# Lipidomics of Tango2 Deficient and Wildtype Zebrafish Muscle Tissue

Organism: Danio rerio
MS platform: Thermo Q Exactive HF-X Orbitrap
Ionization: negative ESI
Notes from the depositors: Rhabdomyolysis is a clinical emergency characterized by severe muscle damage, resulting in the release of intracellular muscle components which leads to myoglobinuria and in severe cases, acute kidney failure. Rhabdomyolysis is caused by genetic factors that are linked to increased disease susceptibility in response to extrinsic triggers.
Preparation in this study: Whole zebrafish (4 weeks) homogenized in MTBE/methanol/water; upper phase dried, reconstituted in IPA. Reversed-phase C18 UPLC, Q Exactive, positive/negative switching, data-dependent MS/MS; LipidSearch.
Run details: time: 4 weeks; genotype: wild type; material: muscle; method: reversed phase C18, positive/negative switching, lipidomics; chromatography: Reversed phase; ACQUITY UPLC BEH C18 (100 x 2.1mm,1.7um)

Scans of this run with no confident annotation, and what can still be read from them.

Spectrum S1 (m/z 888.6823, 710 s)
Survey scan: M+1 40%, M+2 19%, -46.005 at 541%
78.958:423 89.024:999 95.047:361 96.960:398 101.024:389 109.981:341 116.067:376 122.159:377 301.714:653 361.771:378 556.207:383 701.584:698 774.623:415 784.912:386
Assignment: Tentative composition C49H94NO12-. This scan alone may not settle the call. Much of the strong signal is not assigned to this ion.

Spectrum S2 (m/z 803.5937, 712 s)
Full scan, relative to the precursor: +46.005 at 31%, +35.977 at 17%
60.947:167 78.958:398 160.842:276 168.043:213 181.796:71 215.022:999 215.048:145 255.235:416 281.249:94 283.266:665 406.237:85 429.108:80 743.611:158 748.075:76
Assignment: Tentative composition C43H84N2O9P-.
Fragment ions: m/z 406.237 C19H37NO6P-; m/z 283.266 C18H35O2-; m/z 255.235 C16H31O2-; m/z 215.048 C11H7N2O3-; m/z 168.043 C8H8O4-•
Structure candidates for C43H85N2O9P [M-H]-, most likely first: CCCCCCCCCCCCCCCC(=O)OCC(COP(=O)(O)OCCNC(=O)CCCCCN)OC(=O)CCCCCCCCCCCCCCC 0.39; something else 0.61

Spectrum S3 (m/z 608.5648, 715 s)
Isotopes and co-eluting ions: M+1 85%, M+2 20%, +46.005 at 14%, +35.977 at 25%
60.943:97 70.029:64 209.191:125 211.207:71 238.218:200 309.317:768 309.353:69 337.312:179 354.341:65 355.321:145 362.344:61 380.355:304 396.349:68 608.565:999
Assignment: Ion C38H74NO4-, likely [M-H]- of C38H75NO4; structure open. This scan alone may not settle the call.
Fragment ions: m/z 608.565 C38H74NO4- precursor; m/z 396.349 C24H46NO3-; m/z 380.355 C24H46NO2-; m/z 362.344 C24H44NO-; m/z 337.312 C22H41O2-; m/z 309.317 C21H41O-; m/z 238.218 C15H28NO-; m/z 209.191 C14H25O-

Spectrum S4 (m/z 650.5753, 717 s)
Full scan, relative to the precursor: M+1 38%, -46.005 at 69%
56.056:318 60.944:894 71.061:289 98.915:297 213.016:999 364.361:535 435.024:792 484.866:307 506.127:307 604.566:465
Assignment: Tentative composition C40H76NO5-. Another ion of the same compound would help confirm this.

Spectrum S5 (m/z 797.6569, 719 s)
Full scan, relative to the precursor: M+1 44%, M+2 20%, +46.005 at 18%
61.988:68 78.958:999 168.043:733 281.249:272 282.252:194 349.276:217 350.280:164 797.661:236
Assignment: Tentative composition C46H90N2O6P-. Another ion of the same compound would help confirm this.

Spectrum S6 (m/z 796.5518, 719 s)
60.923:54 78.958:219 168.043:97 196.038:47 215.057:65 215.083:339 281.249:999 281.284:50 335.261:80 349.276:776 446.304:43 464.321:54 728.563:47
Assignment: Tentative composition C42H80NNaO9P-. Another ion of the same compound would help confirm this. The spectrum may be mixed.
Fragment ions: m/z 446.304 C21H46NNaO5P-; m/z 349.276 C22H37O3-; m/z 335.261 C21H35O3-; m/z 281.249 C18H33O2-; m/z 215.083 C8H17NaO3P-; m/z 215.057 C9H11O6-

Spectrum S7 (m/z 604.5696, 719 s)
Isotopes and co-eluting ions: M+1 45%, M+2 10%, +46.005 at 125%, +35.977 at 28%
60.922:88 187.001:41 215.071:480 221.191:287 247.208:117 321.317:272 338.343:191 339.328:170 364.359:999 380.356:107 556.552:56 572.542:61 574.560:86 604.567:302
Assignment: Tentatively the lipid Cer 39:2;O2 (C39H75NO3, [M-H]-).
Fragment ions: m/z 604.567 C39H74NO3- precursor; m/z 574.560 C38H72NO2- (CH2O lost); m/z 572.542 C38H70NO2- (CH4O lost); m/z 380.356 C24H46NO2-; m/z 364.359 C24H46NO-; m/z 339.328 C22H43O2-; m/z 338.343 C22H44NO-; m/z 321.317 C22H41O-; m/z 247.208 C17H27O-; m/z 221.191 C15H25O-

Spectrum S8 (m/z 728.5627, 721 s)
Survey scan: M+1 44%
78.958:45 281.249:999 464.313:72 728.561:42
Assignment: Tentative composition C41H79NO7P-. Likely class: Glycerophospholipids.
Fragment ions: m/z 728.561 C41H79NO7P- precursor; m/z 281.249 C18H33O2-
